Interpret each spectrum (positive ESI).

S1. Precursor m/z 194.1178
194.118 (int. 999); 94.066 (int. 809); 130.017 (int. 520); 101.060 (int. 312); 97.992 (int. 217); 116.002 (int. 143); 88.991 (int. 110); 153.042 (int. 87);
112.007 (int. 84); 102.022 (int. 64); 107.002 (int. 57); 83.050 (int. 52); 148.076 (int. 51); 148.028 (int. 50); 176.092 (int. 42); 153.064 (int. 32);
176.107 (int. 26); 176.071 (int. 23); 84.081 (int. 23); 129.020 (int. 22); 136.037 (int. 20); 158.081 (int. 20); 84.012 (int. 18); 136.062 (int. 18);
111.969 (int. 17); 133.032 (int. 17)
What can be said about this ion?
Ion formula probably C11H16NO2+. This spectrum alone may not be enough to confirm it. It comes off at 0.3 min.

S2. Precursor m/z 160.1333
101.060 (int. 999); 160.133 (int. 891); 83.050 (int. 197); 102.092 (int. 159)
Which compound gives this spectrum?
Losses from the precursor: C3H9N to 101.060. Likely formula C8H18NO2 ([M]+, ion C8H18NO2+). It comes off at 0.3 min.
Ranked candidates for C8H18NO2 [M]+: (2-hydroxy-4-oxopentyl)-trimethylazanium, CC(=O)CC(O)C[N+](C)(C)C 46% | other 54%

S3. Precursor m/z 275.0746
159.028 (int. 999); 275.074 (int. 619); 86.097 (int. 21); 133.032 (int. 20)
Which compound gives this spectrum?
Formula candidates: C10H12N4NaO4+, score 0.09. It comes off at 0.3 min.

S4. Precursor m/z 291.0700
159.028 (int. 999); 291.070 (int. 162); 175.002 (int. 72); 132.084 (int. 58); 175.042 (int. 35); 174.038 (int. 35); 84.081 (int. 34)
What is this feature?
Losses from the precursor: C5H8O4 to 159.028. Likely Inosine, O=c1nc[nH]c2c1ncn2C1OC(CO)C(O)C1O (C10H12N4O5, [M+Na]+). Likely class: Purine nucleosides. It comes off at 0.4 min.
Ranked candidates for C10H12N4O5 [M+Na]+: Inosine, O=c1nc[nH]c2c1ncn2C1OC(CO)C(O)C1O 81% | other 19%

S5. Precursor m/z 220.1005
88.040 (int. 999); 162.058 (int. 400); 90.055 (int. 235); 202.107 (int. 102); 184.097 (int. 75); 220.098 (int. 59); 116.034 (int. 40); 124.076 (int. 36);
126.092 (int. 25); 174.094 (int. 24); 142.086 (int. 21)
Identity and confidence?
Likely formula C9H17NO3S ([M+H]+, ion C9H18NO3S+). It comes off at 0.4 min.
Ranked candidates for C9H17NO3S [M+H]+: CSCCC(NCCC(C)=O)C(=O)O (in silico) 17% | CC(=O)CC(C)NC(CCS)C(=O)O 13% | other 70%

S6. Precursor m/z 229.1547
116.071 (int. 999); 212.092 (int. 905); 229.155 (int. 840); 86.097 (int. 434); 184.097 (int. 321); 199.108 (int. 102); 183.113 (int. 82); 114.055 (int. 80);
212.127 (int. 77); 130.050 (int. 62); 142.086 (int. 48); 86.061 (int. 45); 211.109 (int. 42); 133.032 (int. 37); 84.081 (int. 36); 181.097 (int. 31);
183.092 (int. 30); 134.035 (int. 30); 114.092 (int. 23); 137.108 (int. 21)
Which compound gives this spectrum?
Losses from the precursor: C2H7N to 184.097. Tentatively H-Ile-Pro-OH, CCC(C)C(N)C(=O)N1CCCC1C(=O)O or a related isomer (C11H20N2O3, [M+H]+). It comes off at 0.4 min.

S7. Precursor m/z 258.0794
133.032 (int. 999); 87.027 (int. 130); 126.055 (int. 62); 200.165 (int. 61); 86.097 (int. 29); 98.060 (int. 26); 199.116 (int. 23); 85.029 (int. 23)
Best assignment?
Formula candidates: C11H16NO4S+, score 0.85. Under C11H16NO4S+: fragments: 133.032 C5H9O2S+, 126.055 C6H8NO2+, 87.027 C4H7S+. It comes off at 0.4 min.

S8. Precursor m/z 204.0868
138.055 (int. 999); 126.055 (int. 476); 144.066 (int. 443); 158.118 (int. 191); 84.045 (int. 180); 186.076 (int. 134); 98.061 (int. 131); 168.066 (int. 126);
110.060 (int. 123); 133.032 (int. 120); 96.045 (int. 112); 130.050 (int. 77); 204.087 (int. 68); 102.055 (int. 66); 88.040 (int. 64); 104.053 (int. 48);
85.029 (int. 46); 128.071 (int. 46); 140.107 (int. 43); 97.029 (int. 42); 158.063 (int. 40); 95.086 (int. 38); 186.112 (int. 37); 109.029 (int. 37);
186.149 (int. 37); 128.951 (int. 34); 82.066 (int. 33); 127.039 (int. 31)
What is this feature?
Losses from the precursor: H2O to 186.076, 2 H2O to 168.066, C2H4O2 to 144.066. Likely formula C8H13NO5 ([M+H]+, ion C8H14NO5+). It comes off at 0.4 min.
Ranked candidates for C8H13NO5 [M+H]+: N2-Acetyl-aminoadipate, CC(=O)NC(CCCC(=O)O)C(=O)O 21% | other 79%

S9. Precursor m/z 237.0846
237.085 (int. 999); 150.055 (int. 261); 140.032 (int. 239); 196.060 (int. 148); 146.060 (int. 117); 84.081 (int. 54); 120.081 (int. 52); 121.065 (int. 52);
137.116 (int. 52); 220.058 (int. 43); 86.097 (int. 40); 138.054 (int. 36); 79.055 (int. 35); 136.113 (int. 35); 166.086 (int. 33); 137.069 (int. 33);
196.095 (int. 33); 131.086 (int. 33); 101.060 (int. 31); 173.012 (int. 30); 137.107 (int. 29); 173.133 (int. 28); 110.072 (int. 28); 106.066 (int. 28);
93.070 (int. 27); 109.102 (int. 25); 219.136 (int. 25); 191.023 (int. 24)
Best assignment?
Losses from the precursor: NH3 to 220.058. Ion formula probably C9H14N2NaO4+. This spectrum alone may not be enough to confirm it. It comes off at 0.4 min.

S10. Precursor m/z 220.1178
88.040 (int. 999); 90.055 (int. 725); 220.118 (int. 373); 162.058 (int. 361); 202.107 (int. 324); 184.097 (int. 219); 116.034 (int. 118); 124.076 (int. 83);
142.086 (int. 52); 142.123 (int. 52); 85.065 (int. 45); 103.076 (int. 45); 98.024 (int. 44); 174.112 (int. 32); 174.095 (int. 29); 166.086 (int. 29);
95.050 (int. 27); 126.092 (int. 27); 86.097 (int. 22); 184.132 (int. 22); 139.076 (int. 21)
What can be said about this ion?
Losses from the precursor: H2O to 202.107, 2 H2O to 184.097. Peaks explained: 202.107 C9H16NO4+, 90.055 C3H8NO2+, 88.040 C3H6NO2+. Tentatively pantothenic acid, CC(C)(CO)C(O)C(=O)NCCC(=O)O (C9H17NO5, [M+H]+). Likely class: Organooxygen compounds. It comes off at 0.4 min.
Ranked candidates for C9H17NO5 [M+H]+: pantothenic acid, CC(C)(CO)C(O)C(=O)NCCC(=O)O 65% | other 35%

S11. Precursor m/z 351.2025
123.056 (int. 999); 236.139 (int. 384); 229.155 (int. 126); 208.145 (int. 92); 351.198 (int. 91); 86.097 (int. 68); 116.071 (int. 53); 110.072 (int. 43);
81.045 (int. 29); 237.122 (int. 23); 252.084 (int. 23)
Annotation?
Fragment formulas: 236.139 C12H18N3O2+, 229.155 C11H21N2O3+, 208.145 C11H18N3O+, 123.056 C6H7N2O+, 116.071 C5H10NO2+, 86.097 C5H12N+. Likely formula C17H26N4O4 ([M+H]+, ion C17H27N4O4+). Likely class: Carboxylic acids and derivatives. It comes off at 0.4 min.

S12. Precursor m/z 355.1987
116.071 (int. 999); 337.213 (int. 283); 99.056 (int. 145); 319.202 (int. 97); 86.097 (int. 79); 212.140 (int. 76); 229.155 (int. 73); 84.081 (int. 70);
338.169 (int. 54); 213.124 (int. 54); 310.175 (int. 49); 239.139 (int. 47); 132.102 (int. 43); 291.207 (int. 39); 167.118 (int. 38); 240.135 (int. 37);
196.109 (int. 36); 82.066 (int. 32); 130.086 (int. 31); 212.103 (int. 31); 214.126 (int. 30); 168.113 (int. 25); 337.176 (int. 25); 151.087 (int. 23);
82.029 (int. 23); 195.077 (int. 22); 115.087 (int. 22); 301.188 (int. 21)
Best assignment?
Ion formula probably C16H27N4O5+. It comes off at 0.4 min.

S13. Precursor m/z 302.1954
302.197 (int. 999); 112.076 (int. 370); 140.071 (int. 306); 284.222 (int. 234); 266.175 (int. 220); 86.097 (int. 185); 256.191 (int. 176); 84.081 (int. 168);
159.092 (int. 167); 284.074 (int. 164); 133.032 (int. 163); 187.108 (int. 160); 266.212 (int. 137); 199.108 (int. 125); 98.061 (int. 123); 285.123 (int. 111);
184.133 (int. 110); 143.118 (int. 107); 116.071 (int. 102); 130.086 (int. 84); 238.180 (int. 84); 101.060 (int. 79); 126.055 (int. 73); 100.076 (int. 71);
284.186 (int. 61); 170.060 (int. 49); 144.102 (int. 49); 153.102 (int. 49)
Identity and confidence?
Losses from the precursor: H2O to 284.186, 2 H2O to 266.175, CH2O2 to 256.191, CH2O2 + H2O to 238.180. Ion formula probably C15H28NO5+. It comes off at 0.4 min.

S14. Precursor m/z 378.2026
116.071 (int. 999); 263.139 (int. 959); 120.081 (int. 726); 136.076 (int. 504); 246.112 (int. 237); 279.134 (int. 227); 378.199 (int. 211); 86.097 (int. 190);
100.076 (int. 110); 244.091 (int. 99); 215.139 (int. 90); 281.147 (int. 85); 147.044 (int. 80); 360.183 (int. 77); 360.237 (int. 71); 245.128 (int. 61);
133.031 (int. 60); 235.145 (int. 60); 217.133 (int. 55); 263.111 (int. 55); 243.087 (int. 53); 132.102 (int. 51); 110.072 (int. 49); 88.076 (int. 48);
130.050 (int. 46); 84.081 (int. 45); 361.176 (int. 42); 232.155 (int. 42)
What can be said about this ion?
Ion formula probably C19H28N3O5+. It comes off at 0.4 min.

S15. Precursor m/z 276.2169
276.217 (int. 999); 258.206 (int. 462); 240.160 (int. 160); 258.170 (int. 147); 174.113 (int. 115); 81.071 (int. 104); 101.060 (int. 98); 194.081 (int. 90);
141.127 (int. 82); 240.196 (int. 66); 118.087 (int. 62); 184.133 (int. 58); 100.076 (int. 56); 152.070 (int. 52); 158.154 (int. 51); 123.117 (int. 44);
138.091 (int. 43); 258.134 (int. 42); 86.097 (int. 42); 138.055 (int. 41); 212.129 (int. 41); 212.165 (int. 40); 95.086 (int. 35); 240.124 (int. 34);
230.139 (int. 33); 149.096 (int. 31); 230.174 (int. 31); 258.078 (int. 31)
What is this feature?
Losses from the precursor: H2O to 258.206, 2 H2O to 240.196. Likely formula C14H29NO4 ([M+H]+, ion C14H30NO4+). This scan alone may not settle the call. It comes off at 0.4 min.

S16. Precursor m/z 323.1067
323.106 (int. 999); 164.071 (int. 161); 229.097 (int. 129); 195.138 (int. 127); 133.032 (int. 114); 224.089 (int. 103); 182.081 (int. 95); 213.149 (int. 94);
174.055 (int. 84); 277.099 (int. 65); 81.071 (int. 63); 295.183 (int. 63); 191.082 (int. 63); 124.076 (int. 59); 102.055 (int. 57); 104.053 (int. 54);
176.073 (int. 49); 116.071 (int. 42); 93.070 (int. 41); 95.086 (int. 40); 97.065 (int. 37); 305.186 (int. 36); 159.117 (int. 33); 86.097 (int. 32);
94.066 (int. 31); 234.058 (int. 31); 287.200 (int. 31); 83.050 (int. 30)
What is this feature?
By mass alone: 159.117 C12H15+, 124.076 C7H10NO+, 116.071 C5H10NO2+, 102.055 C4H8NO2+, 97.065 C6H9O+, 95.086 C7H11+, 93.070 C7H9+, 81.071 C6H9+. Formula candidates: C15H19N2O4S+, score 0.12. It comes off at 0.4 min.

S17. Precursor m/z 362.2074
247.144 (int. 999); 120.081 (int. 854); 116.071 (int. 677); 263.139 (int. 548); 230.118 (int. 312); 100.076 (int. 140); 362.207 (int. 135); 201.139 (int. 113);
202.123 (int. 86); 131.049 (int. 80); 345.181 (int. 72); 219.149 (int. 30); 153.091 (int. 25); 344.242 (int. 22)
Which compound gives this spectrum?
Tentatively Val-Phe-Pro, CC(C)C(N)C(=O)NC(Cc1ccccc1)C(=O)N1CCCC1C(=O)O or a related isomer (C19H27N3O4, [M+H]+). Likely class: Carboxylic acids and derivatives. It comes off at 0.4 min.

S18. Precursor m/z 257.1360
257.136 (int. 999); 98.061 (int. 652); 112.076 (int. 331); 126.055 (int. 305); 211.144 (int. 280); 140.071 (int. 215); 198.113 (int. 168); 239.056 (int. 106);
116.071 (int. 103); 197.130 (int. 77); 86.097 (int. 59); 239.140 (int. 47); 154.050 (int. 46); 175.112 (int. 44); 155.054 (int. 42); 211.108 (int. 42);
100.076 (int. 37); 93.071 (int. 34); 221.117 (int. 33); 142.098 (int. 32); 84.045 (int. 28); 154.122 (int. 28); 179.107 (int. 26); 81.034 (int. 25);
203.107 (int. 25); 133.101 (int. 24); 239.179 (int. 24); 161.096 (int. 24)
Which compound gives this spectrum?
By mass alone: 112.076 C6H10NO+, 100.076 C5H10NO+, 98.061 C5H8NO+, 93.071 C7H9+, 86.097 C5H12N+. It comes off at 0.5 min.

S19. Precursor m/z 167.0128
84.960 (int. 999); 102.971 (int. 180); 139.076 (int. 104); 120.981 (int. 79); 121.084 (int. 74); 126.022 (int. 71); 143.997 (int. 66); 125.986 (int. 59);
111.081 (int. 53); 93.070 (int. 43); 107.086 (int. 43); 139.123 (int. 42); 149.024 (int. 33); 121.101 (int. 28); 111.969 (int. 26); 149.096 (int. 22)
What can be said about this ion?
Reads as inorganic or metal-containing ion. It comes off at 0.5 min.

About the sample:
Organism or sample type: Mus musculus
Mass spectrometer: Q Exactive
Health: healthy
Method: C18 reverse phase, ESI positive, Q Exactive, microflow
Material: feces
Time: day 33
Treatment: iron-supplemented diet (0.6% Fe)
Extract: methanol-water (4:1)
Title: 09182020 Mouse diet study microflow
MassIVE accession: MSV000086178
